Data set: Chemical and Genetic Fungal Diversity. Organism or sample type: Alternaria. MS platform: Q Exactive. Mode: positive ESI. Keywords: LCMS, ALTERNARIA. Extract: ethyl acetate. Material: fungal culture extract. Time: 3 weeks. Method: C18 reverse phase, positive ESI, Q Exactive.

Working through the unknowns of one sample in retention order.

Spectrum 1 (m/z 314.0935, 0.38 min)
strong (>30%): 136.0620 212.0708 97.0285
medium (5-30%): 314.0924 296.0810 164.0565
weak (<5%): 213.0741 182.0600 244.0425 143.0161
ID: Tentatively 5'-Deoxy-5'-(methylsulfinyl)adenosine, C[S+]([O-])CC1OC(n2cnc3c(N)ncnc32)C(O)C1O (C11H15N5O4S, [M+H]+). Likely class: 5'-deoxyribonucleosides.
Peak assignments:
  97.0285 C5H5O2+
  136.0620 C5H6N5+
  164.0565 C6H6N5O+
  296.0810 C11H14N5O3S+ loss of H2O
  314.0924 C11H16N5O4S+ (precursor)
Possible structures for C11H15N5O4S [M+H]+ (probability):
  5'-Deoxy-5'-(methylsulfinyl)adenosine, C[S+]([O-])CC1OC(n2cnc3c(N)ncnc32)C(O)C1O: 0.68
  other: 0.32

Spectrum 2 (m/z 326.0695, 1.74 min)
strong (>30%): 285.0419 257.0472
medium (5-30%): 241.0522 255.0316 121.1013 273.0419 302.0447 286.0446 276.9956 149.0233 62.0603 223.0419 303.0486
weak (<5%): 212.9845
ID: Likely iron adduct ion: FeC13H20NO5+.

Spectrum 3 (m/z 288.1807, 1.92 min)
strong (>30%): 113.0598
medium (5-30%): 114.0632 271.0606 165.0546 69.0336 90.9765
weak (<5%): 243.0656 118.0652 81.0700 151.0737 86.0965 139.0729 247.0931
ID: Ion C14H26NO5+, likely [M+NH4]+ of C14H22O5; structure open.
Peak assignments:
  69.0336 C4H5O+
  113.0598 C6H9O2+

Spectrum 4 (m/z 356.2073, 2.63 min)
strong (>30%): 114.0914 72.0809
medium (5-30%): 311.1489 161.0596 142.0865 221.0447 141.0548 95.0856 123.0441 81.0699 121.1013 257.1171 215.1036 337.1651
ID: Tentative composition C18H30NO6+. This scan alone may not settle the call.
Peak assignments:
  81.0699 C6H9+
  95.0856 C7H11+
  123.0441 C7H7O2+
  141.0548 C7H9O3+
  161.0596 C10H9O2+
  257.1171 C16H17O3+ loss of C2H13NO3
  311.1489 C16H23O6+ loss of C2H7N

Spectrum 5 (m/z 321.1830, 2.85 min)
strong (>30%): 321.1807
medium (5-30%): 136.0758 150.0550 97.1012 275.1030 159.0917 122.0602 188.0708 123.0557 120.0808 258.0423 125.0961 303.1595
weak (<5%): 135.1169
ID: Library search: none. No confident formula. Low-mass fragments fit 159.0917 C10H11N2+, 136.0758 C8H10NO+, 135.1169 C10H15+, 125.0961 C8H13O+, 123.0557 C6H7N2O+, 122.0602 C7H8NO+, 120.0808 C8H10N+, 97.1012 C7H13+. Possible markers: 159.0917 (tryptophan immonium), 136.0758 (tyrosine immonium), 120.0808 (phenylalanine immonium).

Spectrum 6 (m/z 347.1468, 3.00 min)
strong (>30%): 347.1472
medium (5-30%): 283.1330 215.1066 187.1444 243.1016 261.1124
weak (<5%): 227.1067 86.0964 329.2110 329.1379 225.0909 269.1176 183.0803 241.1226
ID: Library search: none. No confident formula. Low-mass fragments fit 86.0964 C5H12N+. Possible markers: 86.0964 (leucine or isoleucine immonium).

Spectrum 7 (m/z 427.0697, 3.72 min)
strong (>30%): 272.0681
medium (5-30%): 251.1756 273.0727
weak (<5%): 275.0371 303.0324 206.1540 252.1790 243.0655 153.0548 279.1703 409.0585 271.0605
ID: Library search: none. Tentative formulas, best first: C16H21ClN2NaO6S+, score 0.10.

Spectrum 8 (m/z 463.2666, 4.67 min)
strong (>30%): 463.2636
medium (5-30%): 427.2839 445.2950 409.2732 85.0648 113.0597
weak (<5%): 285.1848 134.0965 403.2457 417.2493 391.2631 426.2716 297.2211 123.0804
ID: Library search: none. No confident formula. Mass differences fit C2H4O2 to 403.2457. Low-mass fragments fit 134.0965 C9H12N+, 123.0804 C8H11O+, 113.0597 C6H9O2+, 85.0648 C5H9O+.

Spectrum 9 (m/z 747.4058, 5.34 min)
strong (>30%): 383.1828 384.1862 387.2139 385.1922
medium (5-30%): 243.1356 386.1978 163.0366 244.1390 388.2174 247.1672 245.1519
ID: Tentative composition C42H60NaO10+.
Peak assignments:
  163.0366 C7H8NaO3+
  243.1356 C14H20NaO2+
  245.1519 C14H22NaO2+
  247.1672 C14H24NaO2+
  383.1828 C21H28NaO5+
  387.2139 C21H32NaO5+

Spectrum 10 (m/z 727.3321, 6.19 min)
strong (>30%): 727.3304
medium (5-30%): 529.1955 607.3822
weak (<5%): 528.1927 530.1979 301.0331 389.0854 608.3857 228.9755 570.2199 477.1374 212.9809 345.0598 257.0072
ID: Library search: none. No confident formula.

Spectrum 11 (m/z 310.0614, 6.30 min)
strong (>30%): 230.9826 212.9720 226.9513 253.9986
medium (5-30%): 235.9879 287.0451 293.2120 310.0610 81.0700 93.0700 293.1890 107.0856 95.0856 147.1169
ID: Reads as inorganic or metal-containing ion. This scan alone may not settle the call.

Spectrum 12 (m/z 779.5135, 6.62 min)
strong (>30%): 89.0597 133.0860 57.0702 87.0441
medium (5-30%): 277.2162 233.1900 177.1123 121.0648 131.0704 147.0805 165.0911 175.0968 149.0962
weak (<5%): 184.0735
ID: Tentatively Triton X-100.13, CC(C)(C)CC(C)(C)c1ccc(OCCOCCOCCOCCOCCOCCOCCOCCOCCOCCOCCOCCOCCO)cc1 (C40H74O14, [M+H]+).
Peak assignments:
  57.0702 C4H9+
  87.0441 C4H7O2+
  89.0597 C4H9O2+
  121.0648 C8H9O+
  131.0704 C6H11O3+
  133.0860 C6H13O3+
  147.0805 C10H11O+
  149.0962 C10H13O+
  165.0911 C10H13O2+
  175.0968 C8H15O4+
  177.1123 C8H17O4+
  233.1900 C16H25O+
  277.2162 C18H29O2+
Possible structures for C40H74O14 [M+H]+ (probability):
  Triton X-100.13, CC(C)(C)CC(C)(C)c1ccc(OCCOCCOCCOCCOCCOCCOCCOCCOCCOCCOCCOCCOCCO)cc1: 0.53
  CCCCCCCCc1ccc(OCCOCCOCCOCCOCCOCCOCCOCCOCCOCCOCCOCCOCCO)cc1: 0.05
  other: 0.42

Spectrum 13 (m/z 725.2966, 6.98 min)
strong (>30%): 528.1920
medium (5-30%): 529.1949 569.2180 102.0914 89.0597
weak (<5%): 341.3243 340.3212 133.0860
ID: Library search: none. No confident formula. Low-mass fragments fit 102.0914 C5H12NO+, 89.0597 C4H9O2+.

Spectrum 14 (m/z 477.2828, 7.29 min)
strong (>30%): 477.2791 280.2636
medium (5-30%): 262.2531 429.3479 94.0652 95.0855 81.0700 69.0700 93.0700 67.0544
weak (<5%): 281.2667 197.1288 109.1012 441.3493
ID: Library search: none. No confident formula. Low-mass fragments fit 109.1012 C8H13+, 95.0855 C7H11+, 94.0652 C6H8N+, 93.0700 C7H9+, 81.0700 C6H9+, 69.0700 C5H9+, 67.0544 C5H7+.

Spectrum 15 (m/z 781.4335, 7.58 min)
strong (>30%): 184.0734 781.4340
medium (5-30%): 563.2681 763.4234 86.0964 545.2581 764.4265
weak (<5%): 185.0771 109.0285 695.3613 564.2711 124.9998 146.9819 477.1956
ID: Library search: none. No confident formula. Mass differences fit H2O to 763.4234. Low-mass fragments fit 86.0964 C5H12N+.
